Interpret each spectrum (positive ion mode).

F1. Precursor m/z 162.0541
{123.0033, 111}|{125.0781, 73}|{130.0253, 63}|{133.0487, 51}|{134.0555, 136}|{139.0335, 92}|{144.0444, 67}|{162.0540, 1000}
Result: Best ion formula, uncertain: C9H8NO2+. Observed at 0.6 min.

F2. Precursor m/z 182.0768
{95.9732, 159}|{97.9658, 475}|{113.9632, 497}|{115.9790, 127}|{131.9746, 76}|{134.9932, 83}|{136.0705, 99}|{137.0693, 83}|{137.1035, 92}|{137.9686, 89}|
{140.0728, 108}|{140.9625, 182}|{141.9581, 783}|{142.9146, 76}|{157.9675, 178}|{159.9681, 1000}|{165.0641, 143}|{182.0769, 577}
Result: Reads as inorganic or metal-containing ion. Observed at 0.7 min.

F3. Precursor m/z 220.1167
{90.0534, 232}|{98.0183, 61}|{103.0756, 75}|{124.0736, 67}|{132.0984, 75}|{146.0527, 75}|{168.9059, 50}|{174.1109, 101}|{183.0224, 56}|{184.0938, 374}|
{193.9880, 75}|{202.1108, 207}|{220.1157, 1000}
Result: [M+H]+ of C9H17NO5; a weak lead is pantothenic acid, CC(C)(CO)C(O)C(=O)NCCC(=O)O or something close to it. Observed at 0.8 min.
Peaks: 220.1157 C9H18NO5+ (precursor) | 184.0938 C9H14NO3+ loss of 2 H2O | 174.1109 C8H16NO3+ loss of CH2O2 | 124.0736 C7H10NO+ loss of C2H8O4 | 103.0756 C5H11O2+ loss of C4H7NO3 | 90.0534 C3H8NO2+ loss of C6H10O3
Chance of each structure for C9H17NO5 [M+H]+: pantothenic acid, CC(C)(CO)C(O)C(=O)NCCC(=O)O: 0.33 | not listed: 0.67

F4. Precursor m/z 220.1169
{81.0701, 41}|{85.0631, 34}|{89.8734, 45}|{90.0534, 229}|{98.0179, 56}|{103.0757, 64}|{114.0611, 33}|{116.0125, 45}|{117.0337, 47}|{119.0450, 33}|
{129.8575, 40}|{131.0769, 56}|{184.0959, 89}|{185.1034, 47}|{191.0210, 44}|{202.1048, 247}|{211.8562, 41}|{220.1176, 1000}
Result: [M+H]+ of C9H17NO5; best candidate, uncertain: pantothenic acid, CC(C)(CO)C(O)C(=O)NCCC(=O)O. Observed at 0.8 min.
Peaks: 220.1176 C9H18NO5+ (precursor) | 202.1048 C9H16NO4+ loss of H2O | 184.0959 C9H14NO3+ loss of 2 H2O | 117.0337 C8H5O+ loss of CH13NO4 | 103.0757 C5H11O2+ loss of C4H7NO3 | 90.0534 C3H8NO2+ loss of C6H10O3 | 85.0631 C5H9O+ loss of C4H9NO4 | 81.0701 C6H9+ loss of C3H9NO5
Chance of each structure for C9H17NO5 [M+H]+: pantothenic acid, CC(C)(CO)C(O)C(=O)NCCC(=O)O: 0.56 | not listed: 0.44

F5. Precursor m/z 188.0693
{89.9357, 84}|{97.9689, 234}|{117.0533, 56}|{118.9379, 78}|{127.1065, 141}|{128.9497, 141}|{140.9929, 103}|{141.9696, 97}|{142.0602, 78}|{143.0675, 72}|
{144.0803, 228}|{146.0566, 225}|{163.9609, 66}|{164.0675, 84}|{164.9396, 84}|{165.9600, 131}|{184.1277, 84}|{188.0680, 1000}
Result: Composition C11H10NO2+; not identified further. This scan alone may not settle the call. Observed at 1.5 min.

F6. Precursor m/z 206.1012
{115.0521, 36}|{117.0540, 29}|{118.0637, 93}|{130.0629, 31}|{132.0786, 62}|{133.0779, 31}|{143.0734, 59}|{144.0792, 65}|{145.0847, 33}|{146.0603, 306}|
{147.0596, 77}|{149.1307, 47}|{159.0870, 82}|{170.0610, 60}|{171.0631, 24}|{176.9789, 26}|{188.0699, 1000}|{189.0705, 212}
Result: Best ion formula, uncertain: C8H16NO5+. Another ion of the same compound would help confirm this. Some main peaks are unassigned, so the spectrum may be mixed. Observed at 1.5 min.

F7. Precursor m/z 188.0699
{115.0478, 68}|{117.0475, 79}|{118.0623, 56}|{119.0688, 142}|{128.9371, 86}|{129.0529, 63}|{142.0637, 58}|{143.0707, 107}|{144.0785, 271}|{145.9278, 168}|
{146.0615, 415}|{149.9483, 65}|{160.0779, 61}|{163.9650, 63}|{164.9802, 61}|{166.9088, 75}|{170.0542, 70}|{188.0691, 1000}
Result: Composition C11H10NO2+; not identified further. Observed at 1.5 min.

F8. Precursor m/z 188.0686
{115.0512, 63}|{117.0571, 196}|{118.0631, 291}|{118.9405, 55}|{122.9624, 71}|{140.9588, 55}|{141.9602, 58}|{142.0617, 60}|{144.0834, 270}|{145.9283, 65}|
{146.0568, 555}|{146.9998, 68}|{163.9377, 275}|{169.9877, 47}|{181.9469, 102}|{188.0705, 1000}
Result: Composition C11H10NO2+; not identified further. This scan alone may not settle the call. Observed at 1.6 min.

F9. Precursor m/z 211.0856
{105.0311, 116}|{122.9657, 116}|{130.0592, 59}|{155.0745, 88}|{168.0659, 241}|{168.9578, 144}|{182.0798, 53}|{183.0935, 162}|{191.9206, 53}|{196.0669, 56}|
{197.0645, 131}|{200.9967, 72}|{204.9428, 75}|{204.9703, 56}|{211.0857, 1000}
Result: Ion C13H11N2O+, likely [M+H]+ of C13H10N2O; structure open. Observed at 1.6 min.

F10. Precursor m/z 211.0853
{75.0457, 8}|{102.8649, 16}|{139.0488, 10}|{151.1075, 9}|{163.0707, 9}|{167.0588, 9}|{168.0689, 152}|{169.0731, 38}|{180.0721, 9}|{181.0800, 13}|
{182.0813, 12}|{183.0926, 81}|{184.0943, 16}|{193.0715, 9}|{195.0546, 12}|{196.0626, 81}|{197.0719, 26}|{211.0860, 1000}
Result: Composition C13H11N2O+; not identified further. This scan alone may not settle the call. Observed at 1.7 min.

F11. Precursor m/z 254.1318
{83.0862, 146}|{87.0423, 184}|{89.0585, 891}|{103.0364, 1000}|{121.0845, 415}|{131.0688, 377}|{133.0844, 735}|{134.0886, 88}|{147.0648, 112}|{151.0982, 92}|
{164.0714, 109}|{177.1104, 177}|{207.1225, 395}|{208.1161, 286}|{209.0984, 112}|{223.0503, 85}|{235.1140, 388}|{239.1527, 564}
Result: Likely magnesium adduct ion: MgC8H21N3O3Na+. Observed at 1.8 min.

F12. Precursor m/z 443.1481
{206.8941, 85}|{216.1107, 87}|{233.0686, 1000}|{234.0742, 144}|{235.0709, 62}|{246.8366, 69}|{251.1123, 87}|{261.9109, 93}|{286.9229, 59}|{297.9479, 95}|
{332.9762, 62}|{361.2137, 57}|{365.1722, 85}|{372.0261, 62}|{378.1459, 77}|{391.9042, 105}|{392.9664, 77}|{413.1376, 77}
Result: Likely Pyocyanin, C[n+]1c2ccccc2nc2c([O-])cccc21 (C13H10N2O, [2M+Na]+). Likely class: Diazanaphthalenes. Another ion of the same compound would help confirm this. Observed at 1.8 min.
Peaks: 413.1376 C25H18N4NaO+ loss of CH2O

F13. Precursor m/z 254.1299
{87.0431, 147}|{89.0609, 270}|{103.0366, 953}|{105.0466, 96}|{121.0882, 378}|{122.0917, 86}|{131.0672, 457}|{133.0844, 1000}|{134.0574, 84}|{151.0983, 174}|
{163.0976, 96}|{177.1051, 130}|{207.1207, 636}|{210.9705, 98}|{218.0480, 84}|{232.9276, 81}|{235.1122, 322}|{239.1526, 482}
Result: Unknown. Observed at 1.9 min.

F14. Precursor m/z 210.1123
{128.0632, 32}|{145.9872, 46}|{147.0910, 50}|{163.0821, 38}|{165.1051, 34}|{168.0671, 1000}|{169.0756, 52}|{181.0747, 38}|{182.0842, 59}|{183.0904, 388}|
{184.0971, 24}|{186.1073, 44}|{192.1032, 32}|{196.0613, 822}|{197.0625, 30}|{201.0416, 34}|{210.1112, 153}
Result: Best ion formula, uncertain: C11H16NO3+. This scan alone may not settle the call. Observed at 2.0 min.

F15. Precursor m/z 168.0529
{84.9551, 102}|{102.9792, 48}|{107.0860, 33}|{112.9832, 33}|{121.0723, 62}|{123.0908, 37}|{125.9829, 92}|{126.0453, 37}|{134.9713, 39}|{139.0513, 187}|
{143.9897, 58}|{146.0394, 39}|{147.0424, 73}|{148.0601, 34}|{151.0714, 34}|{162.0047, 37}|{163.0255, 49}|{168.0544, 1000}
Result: No annotation. Observed at 2.2 min.

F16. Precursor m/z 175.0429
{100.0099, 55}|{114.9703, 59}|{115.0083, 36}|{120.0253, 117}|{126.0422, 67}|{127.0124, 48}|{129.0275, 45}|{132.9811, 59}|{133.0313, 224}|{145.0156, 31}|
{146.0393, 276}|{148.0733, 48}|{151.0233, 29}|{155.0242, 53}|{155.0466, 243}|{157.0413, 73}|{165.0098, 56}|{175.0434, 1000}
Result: Mass differences fit C2H2O to 133.0313, C2H5NO2 to 100.0099. Observed at 2.2 min.

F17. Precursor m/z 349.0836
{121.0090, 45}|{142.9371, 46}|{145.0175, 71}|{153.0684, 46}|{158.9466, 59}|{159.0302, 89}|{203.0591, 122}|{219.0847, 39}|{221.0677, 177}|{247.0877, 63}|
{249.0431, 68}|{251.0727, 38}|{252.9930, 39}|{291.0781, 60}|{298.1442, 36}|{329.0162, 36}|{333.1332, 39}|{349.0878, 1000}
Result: Candidate ion formulas, none certain: C16H17N2O5S+ (score 0.26, explains 70%). Observed at 2.2 min.

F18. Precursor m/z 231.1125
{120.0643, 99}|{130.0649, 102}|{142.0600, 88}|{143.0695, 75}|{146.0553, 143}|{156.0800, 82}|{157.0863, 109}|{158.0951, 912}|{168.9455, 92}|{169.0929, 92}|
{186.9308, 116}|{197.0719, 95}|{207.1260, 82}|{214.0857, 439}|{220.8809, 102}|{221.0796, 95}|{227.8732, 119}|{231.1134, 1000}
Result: Ion C13H15N2O2+, likely [M+H]+ of C13H14N2O2; structure open. Observed at 2.2 min.
Peaks: 231.1134 C13H15N2O2+ (precursor) | 214.0857 C13H12NO2+ loss of NH3 | 158.0951 C11H12N+ loss of C2H3NO2 | 156.0800 C11H10N+ loss of C2H5NO2 | 130.0649 C9H8N+ loss of C4H7NO2
Chance of each structure for C13H14N2O2 [M+H]+: Tetrahydroharman-3-carboxylic acid, CC1NC(C(=O)O)Cc2c1[nH]c1ccccc21: 0.13 | N-[2-(2-methyl-1H-indol-3-yl)ethyl]-2-oxoacetamide, Cc1[nH]c2ccccc2c1CCNC(=O)C=O: 0.09 | not listed: 0.78

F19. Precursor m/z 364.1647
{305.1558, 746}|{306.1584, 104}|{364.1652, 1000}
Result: Composition C21H22N3O3+; not identified further. This scan alone may not settle the call. Observed at 2.4 min.

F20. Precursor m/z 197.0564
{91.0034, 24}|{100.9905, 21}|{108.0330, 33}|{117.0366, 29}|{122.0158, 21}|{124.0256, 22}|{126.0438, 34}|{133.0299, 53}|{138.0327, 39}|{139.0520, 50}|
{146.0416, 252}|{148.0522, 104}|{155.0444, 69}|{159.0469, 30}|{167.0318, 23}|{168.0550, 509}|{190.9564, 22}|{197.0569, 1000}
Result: Best ion formula, uncertain: C11H10NaO2+. Another ion of the same compound would help confirm this. Observed at 2.4 min.

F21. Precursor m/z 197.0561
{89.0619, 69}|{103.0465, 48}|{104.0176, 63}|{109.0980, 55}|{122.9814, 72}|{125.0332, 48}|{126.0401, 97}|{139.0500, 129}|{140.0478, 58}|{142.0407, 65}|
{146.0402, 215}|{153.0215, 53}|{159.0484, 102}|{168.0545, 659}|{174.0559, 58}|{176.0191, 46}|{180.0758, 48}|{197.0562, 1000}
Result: Best ion formula, uncertain: C11H10NaO2+. Another ion of the same compound would help confirm this. Observed at 2.4 min.

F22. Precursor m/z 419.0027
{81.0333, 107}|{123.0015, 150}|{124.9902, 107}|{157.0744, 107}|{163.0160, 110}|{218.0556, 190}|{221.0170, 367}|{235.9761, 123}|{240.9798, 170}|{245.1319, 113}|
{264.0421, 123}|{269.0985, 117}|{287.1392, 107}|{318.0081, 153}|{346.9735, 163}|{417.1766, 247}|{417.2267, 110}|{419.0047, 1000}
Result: Best ion formula, uncertain: C12H19Cl3NaO8+. This scan alone may not settle the call. Observed at 2.4 min.

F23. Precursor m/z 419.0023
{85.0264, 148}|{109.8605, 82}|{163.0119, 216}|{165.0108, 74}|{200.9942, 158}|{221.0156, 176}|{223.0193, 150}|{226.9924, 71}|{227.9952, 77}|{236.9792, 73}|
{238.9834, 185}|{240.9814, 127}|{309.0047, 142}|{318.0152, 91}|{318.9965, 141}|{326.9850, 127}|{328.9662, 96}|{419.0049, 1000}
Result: [M+Na]+ of C12H19Cl3O8; a weak lead is Sucralose, OCC1OC(OC2(CCl)OC(CCl)C(O)C2O)C(O)C(O)C1Cl or something close to it. This scan alone may not settle the call. Observed at 2.4 min.
Peaks: 419.0049 C12H19Cl3NaO8+ (precursor) | 318.9965 C9H13Cl2O8+ loss of C3H6ClNa | 309.0047 C9H16Cl3O5+ loss of C3H3NaO3 | 240.9814 C11H7Cl2O2+ loss of CH12ClNaO6 | 221.0156 C6H11ClNaO5+ loss of C6H8Cl2O3 | 163.0119 C4H9ClNaO3+
Chance of each structure for C12H19Cl3O8 [M+Na]+: Sucralose, OCC1OC(OC2(CCl)OC(CCl)C(O)C2O)C(O)C(O)C1Cl: 0.54 | OC1C(CCl)OC(OC2(CCl)OC(CCl)C(O)C2O)C(O)C1O: 0.04 | OCC1(OC2OC(CCl)C(Cl)C(O)C2O)OC(CCl)C(O)C1O: 0.03 | OCC1OC(OC2(CCl)OC(CO)C(Cl)C2O)C(O)C(O)C1Cl: 0.03 | not listed: 0.36

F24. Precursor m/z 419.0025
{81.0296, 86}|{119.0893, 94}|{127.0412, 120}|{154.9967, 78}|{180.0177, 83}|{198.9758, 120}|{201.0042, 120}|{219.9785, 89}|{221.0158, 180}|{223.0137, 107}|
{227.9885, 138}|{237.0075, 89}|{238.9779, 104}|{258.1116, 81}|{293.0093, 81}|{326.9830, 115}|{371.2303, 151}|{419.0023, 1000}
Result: Best ion formula, uncertain: C12H19Cl3NaO8+. This scan alone may not settle the call. Observed at 2.5 min.

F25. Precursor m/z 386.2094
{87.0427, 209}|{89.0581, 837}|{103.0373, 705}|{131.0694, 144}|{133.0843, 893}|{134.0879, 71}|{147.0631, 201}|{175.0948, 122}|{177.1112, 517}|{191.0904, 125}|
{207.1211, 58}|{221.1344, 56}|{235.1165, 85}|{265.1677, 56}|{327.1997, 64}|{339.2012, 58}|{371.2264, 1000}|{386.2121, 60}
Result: Likely magnesium adduct ion: MgC13H34N2O9+. Observed at 2.5 min.

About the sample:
Species: Homo sapiens
MS platform: maXis
Study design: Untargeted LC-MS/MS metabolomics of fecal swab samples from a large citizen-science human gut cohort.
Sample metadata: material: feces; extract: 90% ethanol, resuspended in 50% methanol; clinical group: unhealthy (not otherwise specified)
Data set: AmericanGut3K dataset
MassIVE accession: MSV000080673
